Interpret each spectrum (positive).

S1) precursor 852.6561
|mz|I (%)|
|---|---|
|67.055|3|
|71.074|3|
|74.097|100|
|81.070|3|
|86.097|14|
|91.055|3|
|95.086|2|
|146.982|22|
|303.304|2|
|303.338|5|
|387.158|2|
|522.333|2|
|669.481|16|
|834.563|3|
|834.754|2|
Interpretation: Small ions: 86.097 C5H12N+, 74.097 C4H12N+. RT 13.0 min.

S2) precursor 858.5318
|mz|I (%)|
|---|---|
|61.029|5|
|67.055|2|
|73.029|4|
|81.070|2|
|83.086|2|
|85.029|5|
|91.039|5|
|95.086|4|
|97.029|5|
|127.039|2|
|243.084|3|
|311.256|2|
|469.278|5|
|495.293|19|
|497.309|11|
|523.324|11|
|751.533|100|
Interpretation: Small ions: 97.029 C5H5O2+, 85.029 C4H5O2+. RT 13.3 min.

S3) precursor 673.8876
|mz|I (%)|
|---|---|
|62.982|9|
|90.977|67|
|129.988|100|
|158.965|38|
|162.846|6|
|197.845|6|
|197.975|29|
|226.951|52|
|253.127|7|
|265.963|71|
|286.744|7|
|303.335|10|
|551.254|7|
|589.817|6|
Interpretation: Reads as inorganic or metal-containing ion. RT 13.3 min.

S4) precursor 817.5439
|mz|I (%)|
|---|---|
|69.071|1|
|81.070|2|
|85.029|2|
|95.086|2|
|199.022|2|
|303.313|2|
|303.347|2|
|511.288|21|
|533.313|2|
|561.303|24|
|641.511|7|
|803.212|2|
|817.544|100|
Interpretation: Small ions: 95.086 C7H11+, 85.029 C4H5O2+, 81.070 C6H9+. RT 13.4 min.

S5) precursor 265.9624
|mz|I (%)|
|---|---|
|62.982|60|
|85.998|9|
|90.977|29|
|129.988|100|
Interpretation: Reads as inorganic or metal-containing ion. RT 12.9 min.

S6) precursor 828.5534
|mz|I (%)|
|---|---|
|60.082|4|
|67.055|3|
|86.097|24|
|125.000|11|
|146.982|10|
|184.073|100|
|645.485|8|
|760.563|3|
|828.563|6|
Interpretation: Probably PC 40:9, C48H78NO8P, as [M+H]+. RT 12.9 min.

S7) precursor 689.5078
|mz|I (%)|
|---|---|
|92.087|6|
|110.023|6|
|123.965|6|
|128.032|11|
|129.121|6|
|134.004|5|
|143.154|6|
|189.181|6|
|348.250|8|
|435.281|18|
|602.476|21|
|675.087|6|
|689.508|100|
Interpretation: Ion formula C38H70N2NaO7+; adduct and structure open. A better scan would help confirm this. RT 13.0 min.

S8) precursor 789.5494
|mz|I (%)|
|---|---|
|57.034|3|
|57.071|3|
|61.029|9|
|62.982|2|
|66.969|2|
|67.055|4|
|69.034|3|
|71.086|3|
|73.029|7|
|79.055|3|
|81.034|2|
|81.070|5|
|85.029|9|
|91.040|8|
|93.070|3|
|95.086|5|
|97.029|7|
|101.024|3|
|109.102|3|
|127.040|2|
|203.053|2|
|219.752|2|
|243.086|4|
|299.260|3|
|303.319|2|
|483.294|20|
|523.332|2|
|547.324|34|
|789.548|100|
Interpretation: Small ions: 127.040 C6H7O3+, 101.024 C4H5O3+, 97.029 C5H5O2+, 95.086 C7H11+, 93.070 C7H9+, 91.040 C3H7O3+, 85.029 C4H5O2+, 81.070 C6H9+. RT 13.1 min.

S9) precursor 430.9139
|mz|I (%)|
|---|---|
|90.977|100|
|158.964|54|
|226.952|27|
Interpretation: Reads as salt cluster ion (C6H6O12Na7+). RT 13.3 min.

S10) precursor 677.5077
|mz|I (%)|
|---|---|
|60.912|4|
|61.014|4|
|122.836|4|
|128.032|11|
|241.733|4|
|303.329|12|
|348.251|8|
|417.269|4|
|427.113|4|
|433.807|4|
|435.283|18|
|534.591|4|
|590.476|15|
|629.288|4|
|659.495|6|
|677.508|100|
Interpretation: Ion formula probably C37H70N2NaO7+. This spectrum alone may not be enough to confirm it. RT 13.4 min.

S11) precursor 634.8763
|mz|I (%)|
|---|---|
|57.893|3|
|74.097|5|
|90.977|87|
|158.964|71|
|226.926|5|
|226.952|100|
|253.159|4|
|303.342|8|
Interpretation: Reads as inorganic or metal-containing ion. RT 12.9 min.

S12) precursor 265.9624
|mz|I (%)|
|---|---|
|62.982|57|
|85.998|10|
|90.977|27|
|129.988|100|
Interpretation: Reads as inorganic or metal-containing ion. RT 13.3 min.

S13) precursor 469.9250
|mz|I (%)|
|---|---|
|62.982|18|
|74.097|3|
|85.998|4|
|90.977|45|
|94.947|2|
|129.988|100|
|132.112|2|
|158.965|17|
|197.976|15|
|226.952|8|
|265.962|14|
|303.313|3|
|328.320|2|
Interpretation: Reads as inorganic or metal-containing ion. RT 13.2 min.

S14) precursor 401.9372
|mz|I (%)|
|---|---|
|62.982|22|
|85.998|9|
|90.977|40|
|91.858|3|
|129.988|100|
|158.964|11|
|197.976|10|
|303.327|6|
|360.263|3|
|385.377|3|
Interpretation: Reads as inorganic or metal-containing ion. RT 13.0 min.

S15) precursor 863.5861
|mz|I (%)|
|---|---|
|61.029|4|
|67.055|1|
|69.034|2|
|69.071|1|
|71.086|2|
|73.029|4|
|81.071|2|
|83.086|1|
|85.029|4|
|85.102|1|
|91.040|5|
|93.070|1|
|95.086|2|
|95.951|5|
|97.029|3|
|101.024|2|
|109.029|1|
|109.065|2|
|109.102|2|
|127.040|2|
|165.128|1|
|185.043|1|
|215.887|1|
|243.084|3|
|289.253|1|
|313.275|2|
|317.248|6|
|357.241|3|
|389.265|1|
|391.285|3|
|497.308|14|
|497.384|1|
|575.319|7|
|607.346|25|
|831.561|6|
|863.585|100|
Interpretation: Losses from the precursor: CH4O to 831.561. Small ions: 127.040 C6H7O3+, 109.065 C7H9O+, 97.029 C5H5O2+, 95.086 C7H11+, 91.040 C3H7O3+, 85.029 C4H5O2+, 81.071 C6H9+, 73.029 C3H5O2+. RT 13.1 min.

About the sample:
Source given for the study: environmental samples
Acquired on: Q Exactive HF
Preparation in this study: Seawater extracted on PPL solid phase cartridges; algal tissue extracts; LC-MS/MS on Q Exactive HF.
Setting: kelp forest site 1
Material: algal tissue extract
Project: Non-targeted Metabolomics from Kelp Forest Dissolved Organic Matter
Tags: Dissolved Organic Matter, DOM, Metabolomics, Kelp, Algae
